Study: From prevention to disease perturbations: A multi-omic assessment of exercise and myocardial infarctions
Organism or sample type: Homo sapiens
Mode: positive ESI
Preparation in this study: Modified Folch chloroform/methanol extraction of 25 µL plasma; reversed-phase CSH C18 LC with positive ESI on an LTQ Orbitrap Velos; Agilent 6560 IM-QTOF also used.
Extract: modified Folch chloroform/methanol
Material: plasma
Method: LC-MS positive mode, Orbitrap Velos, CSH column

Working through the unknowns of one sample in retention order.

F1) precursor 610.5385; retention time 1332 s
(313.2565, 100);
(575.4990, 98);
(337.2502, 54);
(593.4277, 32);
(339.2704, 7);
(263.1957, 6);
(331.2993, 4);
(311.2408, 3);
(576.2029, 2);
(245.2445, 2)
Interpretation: The ion is C37H72NO5+. A better scan would help confirm this. Some main peaks are unassigned, so the spectrum may be mixed.

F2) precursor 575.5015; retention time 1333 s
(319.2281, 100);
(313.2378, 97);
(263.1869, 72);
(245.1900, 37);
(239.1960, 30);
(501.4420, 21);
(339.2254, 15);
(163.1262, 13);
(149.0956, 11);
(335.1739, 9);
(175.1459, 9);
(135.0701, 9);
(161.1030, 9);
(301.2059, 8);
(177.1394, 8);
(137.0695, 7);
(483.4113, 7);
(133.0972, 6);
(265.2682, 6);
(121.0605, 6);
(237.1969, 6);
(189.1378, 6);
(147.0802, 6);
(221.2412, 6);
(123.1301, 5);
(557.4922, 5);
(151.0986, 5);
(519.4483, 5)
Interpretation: Best ion formula, uncertain: C37H67O4+.

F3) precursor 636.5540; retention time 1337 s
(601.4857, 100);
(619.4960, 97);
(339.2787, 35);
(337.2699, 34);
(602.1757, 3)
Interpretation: Best ion formula, uncertain: C39H74NO5+. A better scan would help confirm this. Some main peaks are unassigned, so the spectrum may be mixed.

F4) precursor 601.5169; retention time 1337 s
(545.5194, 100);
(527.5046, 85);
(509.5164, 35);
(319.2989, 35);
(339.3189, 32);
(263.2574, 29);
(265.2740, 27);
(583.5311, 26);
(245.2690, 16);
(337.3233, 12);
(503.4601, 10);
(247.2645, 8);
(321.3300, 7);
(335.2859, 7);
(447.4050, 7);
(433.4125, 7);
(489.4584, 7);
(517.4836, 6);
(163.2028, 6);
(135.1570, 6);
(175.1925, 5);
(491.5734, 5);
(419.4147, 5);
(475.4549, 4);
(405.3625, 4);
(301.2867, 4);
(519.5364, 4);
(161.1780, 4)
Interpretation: Best ion formula, uncertain: C39H69O4+. Some main peaks are unassigned, so the spectrum may be mixed.

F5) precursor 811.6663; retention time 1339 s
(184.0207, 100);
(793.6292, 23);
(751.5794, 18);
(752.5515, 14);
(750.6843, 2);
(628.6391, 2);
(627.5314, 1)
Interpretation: Best ion formula, uncertain: C47H92N2O6P+. A better scan would help confirm this. Some main peaks are unassigned, so the spectrum may be mixed.

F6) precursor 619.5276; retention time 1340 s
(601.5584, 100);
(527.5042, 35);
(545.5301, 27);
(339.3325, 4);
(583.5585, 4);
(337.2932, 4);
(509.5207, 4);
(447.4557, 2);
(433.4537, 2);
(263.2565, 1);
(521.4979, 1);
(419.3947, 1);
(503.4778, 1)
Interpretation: Best ion formula, uncertain: C39H71O5+. A better scan would help confirm this. Some main peaks are unassigned, so the spectrum may be mixed.

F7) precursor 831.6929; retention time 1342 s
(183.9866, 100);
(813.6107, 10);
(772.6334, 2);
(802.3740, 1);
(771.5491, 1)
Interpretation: Best ion formula, uncertain: C47H96N2O7P+. A better scan would help confirm this.

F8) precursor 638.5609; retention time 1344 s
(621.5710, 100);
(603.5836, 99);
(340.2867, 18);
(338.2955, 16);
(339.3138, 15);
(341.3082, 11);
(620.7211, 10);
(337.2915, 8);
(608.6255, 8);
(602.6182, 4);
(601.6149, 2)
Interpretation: Best ion formula, uncertain: C39H74NO5+. The selected precursor is its M+2 isotope peak.

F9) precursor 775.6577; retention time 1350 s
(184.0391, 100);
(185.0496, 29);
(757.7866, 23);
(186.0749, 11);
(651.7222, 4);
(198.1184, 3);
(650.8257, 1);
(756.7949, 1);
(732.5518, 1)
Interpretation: Best ion formula, uncertain: C44H90N2O6P+. The selected precursor is its M+2 isotope peak.

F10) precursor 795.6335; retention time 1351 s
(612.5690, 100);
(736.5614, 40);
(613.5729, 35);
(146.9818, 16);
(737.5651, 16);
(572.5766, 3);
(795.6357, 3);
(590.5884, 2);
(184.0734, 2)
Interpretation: Likely formula C44H89N2O6P ([M+Na]+, ion C44H89N2NaO6P+). Class: Sphingolipids.
Annotated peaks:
146.9818 C2H5NaO4P+
736.5614 C41H80NNaO6P+ (C3H9N lost)
795.6357 C44H89N2NaO6P+ precursor

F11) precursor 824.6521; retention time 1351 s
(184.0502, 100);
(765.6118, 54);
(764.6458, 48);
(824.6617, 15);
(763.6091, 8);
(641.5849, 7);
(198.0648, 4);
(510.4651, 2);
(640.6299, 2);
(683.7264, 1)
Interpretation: Best ion formula, uncertain: C48H91NO7P+. A better scan would help confirm this.
Annotated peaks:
641.5849 C43H77O3+
764.6458 C47H89O5P+•
765.6118 C46H86O6P+ (C2H5NO lost)
824.6617 C48H91NO7P+ precursor

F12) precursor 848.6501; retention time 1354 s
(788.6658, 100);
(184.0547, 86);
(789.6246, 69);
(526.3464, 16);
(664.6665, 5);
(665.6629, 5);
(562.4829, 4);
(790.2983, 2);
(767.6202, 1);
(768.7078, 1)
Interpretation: Best ion formula, uncertain: C50H91NO7P+. A better scan would help confirm this. Some main peaks are unassigned, so the spectrum may be mixed.

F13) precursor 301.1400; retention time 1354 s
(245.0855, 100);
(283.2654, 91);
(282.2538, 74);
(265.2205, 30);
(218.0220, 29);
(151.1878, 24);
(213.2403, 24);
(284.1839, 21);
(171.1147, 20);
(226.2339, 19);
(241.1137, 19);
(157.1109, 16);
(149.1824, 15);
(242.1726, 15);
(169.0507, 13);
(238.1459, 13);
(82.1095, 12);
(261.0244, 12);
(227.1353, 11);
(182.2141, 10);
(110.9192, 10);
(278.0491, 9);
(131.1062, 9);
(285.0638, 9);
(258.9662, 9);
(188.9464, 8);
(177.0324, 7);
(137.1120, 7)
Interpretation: Best ion formula, uncertain: C16H22NaO4+. A better scan would help confirm this.

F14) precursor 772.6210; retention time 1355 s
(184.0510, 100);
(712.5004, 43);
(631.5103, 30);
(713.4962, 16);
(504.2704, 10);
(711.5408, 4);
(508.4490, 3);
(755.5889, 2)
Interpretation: Best ion formula, uncertain: C44H87NO7P+. A better scan would help confirm this.
Annotated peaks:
184.0510 C12H8O2+•

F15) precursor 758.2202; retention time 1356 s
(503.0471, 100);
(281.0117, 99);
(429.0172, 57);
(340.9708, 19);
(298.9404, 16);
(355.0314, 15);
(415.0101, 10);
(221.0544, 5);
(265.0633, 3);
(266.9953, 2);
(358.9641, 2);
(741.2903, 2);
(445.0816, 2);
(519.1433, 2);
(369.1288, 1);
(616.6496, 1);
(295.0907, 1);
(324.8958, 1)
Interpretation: Reads as siloxane background ion. A better scan would help confirm this.

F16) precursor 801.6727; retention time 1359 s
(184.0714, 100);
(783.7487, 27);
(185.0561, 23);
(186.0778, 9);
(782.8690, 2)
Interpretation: The ion is C46H92N2O6P+. The selected precursor is its M+2 isotope peak.

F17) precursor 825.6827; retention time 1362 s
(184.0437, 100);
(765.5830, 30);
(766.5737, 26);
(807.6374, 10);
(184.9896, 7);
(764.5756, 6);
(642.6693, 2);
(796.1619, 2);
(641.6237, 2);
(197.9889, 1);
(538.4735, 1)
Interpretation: Likely the lipid SM 43:3;O2 (C48H93N2O6P, [M+H]+). A better scan would help confirm this.

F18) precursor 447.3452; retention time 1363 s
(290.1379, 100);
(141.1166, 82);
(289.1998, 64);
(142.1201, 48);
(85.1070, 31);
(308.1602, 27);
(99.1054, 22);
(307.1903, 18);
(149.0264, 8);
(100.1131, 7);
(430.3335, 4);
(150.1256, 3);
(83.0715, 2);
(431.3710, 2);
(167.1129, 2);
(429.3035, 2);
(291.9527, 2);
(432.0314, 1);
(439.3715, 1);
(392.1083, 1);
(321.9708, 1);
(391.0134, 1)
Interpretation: Best ion formula, uncertain: C28H47O4+. Some main peaks are unassigned, so the spectrum may be mixed.

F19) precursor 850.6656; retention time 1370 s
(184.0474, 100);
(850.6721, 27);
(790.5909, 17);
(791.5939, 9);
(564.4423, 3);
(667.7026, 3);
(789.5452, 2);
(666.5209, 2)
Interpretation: Best ion formula, uncertain: C50H93NO7P+. A better scan would help confirm this. Some main peaks are unassigned, so the spectrum may be mixed.
